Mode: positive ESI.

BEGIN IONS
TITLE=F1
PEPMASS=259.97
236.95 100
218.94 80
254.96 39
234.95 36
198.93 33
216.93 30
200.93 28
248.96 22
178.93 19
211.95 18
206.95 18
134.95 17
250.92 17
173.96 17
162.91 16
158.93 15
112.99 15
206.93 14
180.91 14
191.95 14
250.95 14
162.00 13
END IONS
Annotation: Likely inorganic or metal-containing ion. Elutes at 808 s.

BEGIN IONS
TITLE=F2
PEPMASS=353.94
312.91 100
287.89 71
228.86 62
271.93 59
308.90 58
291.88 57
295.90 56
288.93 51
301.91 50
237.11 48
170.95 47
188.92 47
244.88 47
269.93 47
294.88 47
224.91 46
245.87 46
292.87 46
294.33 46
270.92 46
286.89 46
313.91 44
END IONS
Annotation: Likely inorganic or metal-containing ion. Elutes at 806 s.

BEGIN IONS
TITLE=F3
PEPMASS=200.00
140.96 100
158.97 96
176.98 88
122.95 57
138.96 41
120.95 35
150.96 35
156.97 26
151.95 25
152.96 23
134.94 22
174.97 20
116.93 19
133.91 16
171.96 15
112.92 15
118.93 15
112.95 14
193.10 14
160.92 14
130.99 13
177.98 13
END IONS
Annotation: Likely inorganic or metal-containing ion. Elutes at 809 s.

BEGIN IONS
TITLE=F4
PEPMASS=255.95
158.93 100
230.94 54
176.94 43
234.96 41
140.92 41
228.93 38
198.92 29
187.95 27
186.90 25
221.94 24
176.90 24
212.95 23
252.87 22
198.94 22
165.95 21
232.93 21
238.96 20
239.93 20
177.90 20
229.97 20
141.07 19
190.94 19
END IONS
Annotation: Likely inorganic or metal-containing ion. Elutes at 804 s.

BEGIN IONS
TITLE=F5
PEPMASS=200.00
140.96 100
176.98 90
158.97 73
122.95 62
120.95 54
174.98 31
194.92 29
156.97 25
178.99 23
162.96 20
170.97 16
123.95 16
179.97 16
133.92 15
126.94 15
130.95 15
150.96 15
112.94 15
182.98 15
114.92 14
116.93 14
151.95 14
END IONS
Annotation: Likely inorganic or metal-containing ion. Elutes at 805 s.

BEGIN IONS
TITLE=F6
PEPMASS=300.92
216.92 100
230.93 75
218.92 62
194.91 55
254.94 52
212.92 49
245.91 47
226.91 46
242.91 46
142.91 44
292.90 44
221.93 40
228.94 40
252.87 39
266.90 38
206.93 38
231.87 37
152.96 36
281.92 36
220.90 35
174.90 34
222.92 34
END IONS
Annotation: Likely inorganic or metal-containing ion. Elutes at 806 s.

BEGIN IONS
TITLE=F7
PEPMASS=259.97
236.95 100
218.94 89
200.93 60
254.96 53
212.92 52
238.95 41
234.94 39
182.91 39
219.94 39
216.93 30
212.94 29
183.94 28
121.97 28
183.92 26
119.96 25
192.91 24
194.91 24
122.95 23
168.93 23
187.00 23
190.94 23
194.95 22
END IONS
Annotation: Likely inorganic or metal-containing ion. Elutes at 811 s.

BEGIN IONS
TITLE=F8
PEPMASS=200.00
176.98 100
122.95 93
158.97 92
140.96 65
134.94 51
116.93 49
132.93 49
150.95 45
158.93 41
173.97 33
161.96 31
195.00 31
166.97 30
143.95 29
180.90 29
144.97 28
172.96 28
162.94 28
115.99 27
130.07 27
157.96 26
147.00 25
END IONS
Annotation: Likely inorganic or metal-containing ion. Elutes at 804 s.

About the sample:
Species: Homo sapiens
Acquired on: maXis
Material: sputum
Method: maXis qTOF, positive mode
Extract: ethyl acetate then methanol
Clinical group: cystic fibrosis
Dataset: 4y longitudinal
MassIVE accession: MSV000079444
